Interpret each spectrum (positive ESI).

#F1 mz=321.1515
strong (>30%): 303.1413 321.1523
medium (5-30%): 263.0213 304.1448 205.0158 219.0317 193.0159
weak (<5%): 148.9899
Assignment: Best ion formula, uncertain: C12H26NaO8+. (p = 0.59). It comes off at 58 s.
Assigned peaks: 321.1523: C12H26NaO8+ (precursor) | 303.1413: C12H24NaO7+ (H2O lost)

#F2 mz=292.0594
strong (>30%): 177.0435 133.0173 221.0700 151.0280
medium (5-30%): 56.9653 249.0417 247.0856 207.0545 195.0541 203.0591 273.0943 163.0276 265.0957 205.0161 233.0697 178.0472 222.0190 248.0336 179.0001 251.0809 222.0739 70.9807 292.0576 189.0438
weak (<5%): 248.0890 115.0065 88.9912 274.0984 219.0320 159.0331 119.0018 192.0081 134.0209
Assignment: Reads as calcium adduct ion (CaC11H14N3O4+). (p = 0.57). It comes off at 58 s.

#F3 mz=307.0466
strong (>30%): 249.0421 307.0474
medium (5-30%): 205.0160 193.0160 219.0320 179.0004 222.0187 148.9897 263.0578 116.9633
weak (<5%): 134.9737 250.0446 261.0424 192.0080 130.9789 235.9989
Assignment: Formula candidates: C13H12N2O5P+ (86% of fragment height). It comes off at 51 s.

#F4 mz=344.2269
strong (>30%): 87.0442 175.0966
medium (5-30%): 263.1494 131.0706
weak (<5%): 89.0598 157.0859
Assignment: Tentatively heptaethylene glycol, OCCOCCOCCOCCOCCOCCOCCO or a related isomer (C14H30O8, [M+NH4]+). (p = 0.67). It comes off at 60 s.
Possible structures for C14H30O8 [M+NH4]+ (probability): 47% heptaethylene glycol, OCCOCCOCCOCCOCCOCCOCCO | 53% something else
Assigned peaks: 263.1494: C12H23O6+ (C2H11NO2 lost) | 175.0966: C8H15O4+ | 131.0706: C6H11O3+ | 89.0598: C4H9O2+ | 87.0442: C4H7O2+

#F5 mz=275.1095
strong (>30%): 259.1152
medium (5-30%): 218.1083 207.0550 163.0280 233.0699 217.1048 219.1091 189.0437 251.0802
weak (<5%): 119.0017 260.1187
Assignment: Reads as metal adduct ion. (p = 0.50). It comes off at 54 s.

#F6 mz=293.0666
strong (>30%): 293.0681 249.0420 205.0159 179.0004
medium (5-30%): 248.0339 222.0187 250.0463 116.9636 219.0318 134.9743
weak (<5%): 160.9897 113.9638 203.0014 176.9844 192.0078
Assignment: Reads as iron adduct ion (FeC8H19N3O5+). (p = 0.72). It comes off at 49 s.

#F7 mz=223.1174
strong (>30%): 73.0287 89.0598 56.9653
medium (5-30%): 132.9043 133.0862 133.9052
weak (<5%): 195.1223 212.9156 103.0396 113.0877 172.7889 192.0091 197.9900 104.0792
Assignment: Tentatively 2-[2-[2-(2-hydroxyethoxy)ethoxy]ethoxy]ethyl formate, O=COCCOCCOCCOCCO (C9H18O6, [M+H]+). (p = 0.60). It comes off at 63 s.
Possible structures for C9H18O6 [M+H]+ (probability): 60% 2-[2-[2-(2-hydroxyethoxy)ethoxy]ethoxy]ethyl formate, O=COCCOCCOCCOCCO | 40% something else
Assigned peaks: 195.1223: C8H19O5+ (CO lost) | 103.0396: C4H7O3+ | 89.0598: C4H9O2+ | 73.0287: C3H5O2+

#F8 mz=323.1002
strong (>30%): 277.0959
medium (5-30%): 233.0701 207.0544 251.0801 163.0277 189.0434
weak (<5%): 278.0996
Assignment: Reads as metal adduct ion. (p = 0.51). It comes off at 48 s.

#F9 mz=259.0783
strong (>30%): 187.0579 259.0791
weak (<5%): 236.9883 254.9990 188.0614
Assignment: Best ion formula, uncertain: C9H16NaO7+. Another ion of the same compound would help confirm this. (p = 0.57). It comes off at 64 s.
Assigned peaks: 259.0791: C9H16NaO7+ (precursor) | 187.0579: C6H12NaO5+ (C3H4O2 lost)

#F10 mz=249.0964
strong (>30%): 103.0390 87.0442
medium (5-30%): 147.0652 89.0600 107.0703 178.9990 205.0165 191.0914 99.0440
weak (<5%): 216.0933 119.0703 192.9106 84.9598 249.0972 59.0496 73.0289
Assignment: Ion C10H17O7+, likely [M+H]+ of C10H16O7; structure open. (p = 0.87). It comes off at 45 s.
Possible structures for C10H16O7 [M+H]+ (probability): 19% 1,4,7,10,13-pentaoxacyclopentadecane-2,6-dione, O=C1COCC(=O)OCCOCCOCCO1 | 4% 1,4,7,10,13-pentaoxacyclopentadecane-2,12-dione, O=C1COCCOCCOCC(=O)OCCO1 | 3% O=C1COCCOCCOCCOC(=O)CO1 (in silico) | 3% O=C1COCCOCC(=O)OCCOCCO1 (in silico) | 71% something else
Assigned peaks: 249.0972: C10H17O7+ (precursor) | 191.0914: C8H15O5+ (C2H2O2 lost) | 147.0652: C6H11O4+ | 107.0703: C4H11O3+ | 103.0390: C4H7O3+ | 99.0440: C5H7O2+ | 89.0600: C4H9O2+ | 87.0442: C4H7O2+

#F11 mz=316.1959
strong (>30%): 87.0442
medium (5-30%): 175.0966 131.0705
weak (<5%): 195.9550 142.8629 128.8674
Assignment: Best ion formula, uncertain: C12H30NO8+. (p = 0.66). It comes off at 63 s.
Assigned peaks: 131.0705: C6H11O3+ | 87.0442: C4H7O2+

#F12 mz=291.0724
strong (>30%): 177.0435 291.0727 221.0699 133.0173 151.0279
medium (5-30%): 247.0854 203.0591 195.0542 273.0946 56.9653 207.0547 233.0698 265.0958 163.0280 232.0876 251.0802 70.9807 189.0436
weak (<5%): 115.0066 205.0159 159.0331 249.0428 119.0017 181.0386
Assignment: Reads as calcium adduct ion (CaC8H20O7Na+). (p = 0.58). It comes off at 58 s.

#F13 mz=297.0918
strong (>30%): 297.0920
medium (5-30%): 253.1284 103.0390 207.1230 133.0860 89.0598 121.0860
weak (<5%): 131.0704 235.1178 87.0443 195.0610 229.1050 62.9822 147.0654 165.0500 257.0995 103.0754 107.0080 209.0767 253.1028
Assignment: Precursor loses C5H8O4 to 165.0500. Small ions: 131.0704 C6H11O3+, 103.0754 C5H11O2+, 103.0390 C4H7O3+, 89.0598 C4H9O2+, 87.0443 C4H7O2+. Commonly read as 89.0598 (polyethylene glycol unit), though other structures fit. It comes off at 56 s.

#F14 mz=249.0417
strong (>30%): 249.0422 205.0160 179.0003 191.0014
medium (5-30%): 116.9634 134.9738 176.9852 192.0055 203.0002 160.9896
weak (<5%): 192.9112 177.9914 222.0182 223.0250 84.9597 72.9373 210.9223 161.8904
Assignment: Reads as iron adduct ion (FeC8H17O5+). (p = 0.65). It comes off at 65 s.

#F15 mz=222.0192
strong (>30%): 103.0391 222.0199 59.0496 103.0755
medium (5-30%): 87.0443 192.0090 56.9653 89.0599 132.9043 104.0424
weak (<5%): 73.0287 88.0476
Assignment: Formula candidates: C5H13KNO4S+ (62% of fragment height). Precursor loses CH2O to 192.0090. Small ions: 103.0391 C4H7O3+, 87.0443 C4H7O2+, 59.0496 C3H7O+. It comes off at 62 s.

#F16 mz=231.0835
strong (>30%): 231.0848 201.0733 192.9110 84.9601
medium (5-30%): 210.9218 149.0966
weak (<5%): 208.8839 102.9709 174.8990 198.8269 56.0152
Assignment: Precursor loses CH2O to 201.0733. It comes off at 62 s.

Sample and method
Mass spectrometer: Q Exactive
Run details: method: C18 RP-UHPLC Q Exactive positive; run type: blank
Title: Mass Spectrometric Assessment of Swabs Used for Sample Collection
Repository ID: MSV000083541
